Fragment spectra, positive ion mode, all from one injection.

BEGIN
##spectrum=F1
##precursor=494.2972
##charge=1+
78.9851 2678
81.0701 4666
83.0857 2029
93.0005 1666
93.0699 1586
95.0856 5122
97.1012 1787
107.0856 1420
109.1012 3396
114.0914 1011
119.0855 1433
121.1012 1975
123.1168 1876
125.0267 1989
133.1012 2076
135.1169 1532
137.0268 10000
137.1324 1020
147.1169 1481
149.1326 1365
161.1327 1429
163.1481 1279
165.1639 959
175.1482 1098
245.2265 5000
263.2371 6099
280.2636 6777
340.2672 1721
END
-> Candidate ion formulas, none certain: C24H48NO5S2+ 0.20. Fragments with one fitting formula: 165.1639 C12H21+, 163.1481 C12H19+, 161.1327 C12H17+, 149.1326 C11H17+, 147.1169 C11H15+, 137.1324 C10H17+, 135.1169 C10H15+, 133.1012 C10H13+, 123.1168 C9H15+, 121.1012 C9H13+, 119.0855 C9H11+, 114.0914 C6H12NO+, 109.1012 C8H13+, 107.0856 C8H11+, 97.1012 C7H13+, 95.0856 C7H11+, 93.0699 C7H9+, 83.0857 C6H11+, 81.0701 C6H9+. Retention 644 s.

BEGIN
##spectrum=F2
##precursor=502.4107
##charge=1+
81.0701 1730 "C6H9+"
83.0855 805 "C6H11+"
85.0651 1081 "C5H9O+"
91.0541 715 "C7H7+"
93.0699 1076 "C7H9+"
95.0855 1244 "C7H11+"
99.0805 932 "C6H11O+"
105.0699 894 "C8H9+"
107.0857 2920 "C8H11+"
109.1012 2103 "C8H13+"
111.0804 685 "C7H11O+"
111.1168 1066 "C8H15+"
119.0856 2903 "C9H11+"
121.0647 752 "C8H9O+"
121.1009 1262 "C9H13+"
123.1168 610 "C9H15+"
127.0755 717 "C7H11O2+"
133.1012 10000 "C10H13+"
135.1168 1052 "C10H15+"
137.1326 706 "C10H17+"
147.1169 676 "C11H15+"
151.1119 1257 "C10H15O+"
237.1486 1653 "C14H21O3+"
239.1649 1062 "C14H23O3+"
243.1952 1556 "C14H27O3+"
271.1903 7476 "C15H27O4+"
285.2066 977 "C16H29O4+"
393.3001 7378
END
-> Ion C28H56NO6+, likely [M+NH4]+ of C28H52O6; structure open. Retention 690 s.

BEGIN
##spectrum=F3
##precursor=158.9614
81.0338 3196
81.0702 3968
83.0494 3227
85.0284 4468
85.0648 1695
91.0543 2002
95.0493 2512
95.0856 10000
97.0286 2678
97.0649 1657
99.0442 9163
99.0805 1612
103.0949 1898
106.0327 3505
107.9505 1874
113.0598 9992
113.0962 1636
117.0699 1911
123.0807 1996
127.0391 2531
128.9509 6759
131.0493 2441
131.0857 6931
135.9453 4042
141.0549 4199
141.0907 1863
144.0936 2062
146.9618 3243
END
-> Neutral losses: CH2O to 128.9509. Retention 900 s.

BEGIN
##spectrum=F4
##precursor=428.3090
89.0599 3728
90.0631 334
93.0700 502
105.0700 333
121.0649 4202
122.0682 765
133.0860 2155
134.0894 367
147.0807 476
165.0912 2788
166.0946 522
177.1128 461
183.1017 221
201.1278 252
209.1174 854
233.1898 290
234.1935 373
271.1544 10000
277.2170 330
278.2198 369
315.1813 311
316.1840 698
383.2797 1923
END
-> [M+H]+ of C24H42O6; best candidate, uncertain: CC(C)(C)CC(C)(C)c1ccc(OCCOCCOCCOCCOCCO)cc1. Likely class: Benzene and substituted derivatives. What was isolated is the M+1 isotope of that ion. Retention 631 s.

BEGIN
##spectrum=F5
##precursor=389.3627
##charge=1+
81.0701 964 "C6H9+"
83.0861 883 "C6H11+"
85.1014 10000 "C6H13+"
95.0859 445 "C7H11+"
97.1014 903 "C7H13+"
105.0700 471 "C8H9+"
109.1020 579 "C8H13+"
117.0916 1327 "C6H13O2+"
137.1099 427
137.1333 433 "C10H17+"
228.1886 421
228.2270 472
235.1717 515
272.2533 402
END
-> Ion C23H49O4+, likely [M+H]+ of C23H48O4; structure open. Retention 745 s.
Ranked candidates for C23H48O4 [M+H]+: CCCCCCCCCCCCCCOCC(C)OCC(C)OCC(C)O, p=0.06 | 2-[2-(2-heptadecoxyethoxy)ethoxy]ethanol, CCCCCCCCCCCCCCCCCOCCOCCOCCO, p=0.04 | not listed, p=0.90

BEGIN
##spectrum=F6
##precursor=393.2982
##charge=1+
85.1012 271 "C6H13+"
89.0598 1562
90.0630 377
95.0855 213 "C7H11+"
112.1119 150
133.0857 498
137.1321 197 "C10H17+"
149.0234 286
150.0269 328
151.0966 1292 "C6H15O4+"
152.0993 382
281.1720 173 "C14H26NaO4+ (C8H16 lost)"
339.6589 185
376.3489 423
393.2967 10000 "precursor"
END
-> Ion formula probably C22H42NaO4+. Retention 720 s.

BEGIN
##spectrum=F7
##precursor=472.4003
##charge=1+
75.0444 419 "C3H7O2+"
81.0700 1132 "C6H9+"
91.0543 275
93.0700 1004 "C7H9+"
95.0857 1710 "C7H11+"
97.1016 282
105.0704 1111 "C8H9+"
107.0857 936 "C8H11+"
109.1013 383
111.0803 281
113.0601 258
119.0854 368
121.1011 341
125.0962 708 "C8H13O+"
131.0859 1667 "C10H11+"
133.1009 378
145.1015 1600 "C11H13+"
159.1170 831 "C12H15+"
161.1328 5391 "C12H17+"
187.1483 10000 "C14H19+"
204.1750 593 "C14H22N+"
205.1602 323
219.1745 369
260.1274 294
391.3177 384
408.3487 685
423.3413 283
END
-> Ion C27H54NO5+, likely [M+NH4]+ of C27H50O5; structure open. This scan alone may not settle the call. Retention 733 s.

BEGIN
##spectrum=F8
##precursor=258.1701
77.0058 237
81.0701 1604 "C6H9+ (C7H15NO4 lost)"
83.0493 222
85.0649 210
95.0856 432 "C7H11+ (C6H13NO4 lost)"
96.0889 319
98.0965 3218 "C6H12N+ (C7H12O4 lost)"
99.0805 954 "C6H11O+ (C7H13NO3 lost)"
109.1012 303
110.1045 230
111.0441 836 "C6H7O2+ (C7H17NO2 lost)"
115.0754 404 "C6H11O2+ (C7H13NO2 lost)"
116.1070 2092 "C6H14NO+ (C7H10O3 lost)"
124.1202 202
129.0547 339
143.0704 307
161.0807 214
164.1434 318
198.1489 6333 "C11H20NO2+ (C2H4O2 lost)"
208.1333 253
208.2140 204
226.1439 10000 "C12H20NO3+ (CH4O lost)"
258.1700 1179 "precursor"
END
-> Ion C13H24NO4+, likely [M+H]+ of C13H23NO4; structure open. Likely class: Fatty Acyls. Retention 623 s.

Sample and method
Source given for the study: environmental samples
Acquired on: Q Exactive
Preparation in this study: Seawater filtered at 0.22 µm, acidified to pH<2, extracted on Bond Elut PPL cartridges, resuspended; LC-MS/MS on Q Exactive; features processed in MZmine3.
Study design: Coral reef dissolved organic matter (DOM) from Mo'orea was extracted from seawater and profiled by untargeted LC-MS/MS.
Material: seawater DOM (PPL extract)
Method: Q Exactive LC-MS/MS, PPL extract
Setting: coral reef, Mo'orea
Study: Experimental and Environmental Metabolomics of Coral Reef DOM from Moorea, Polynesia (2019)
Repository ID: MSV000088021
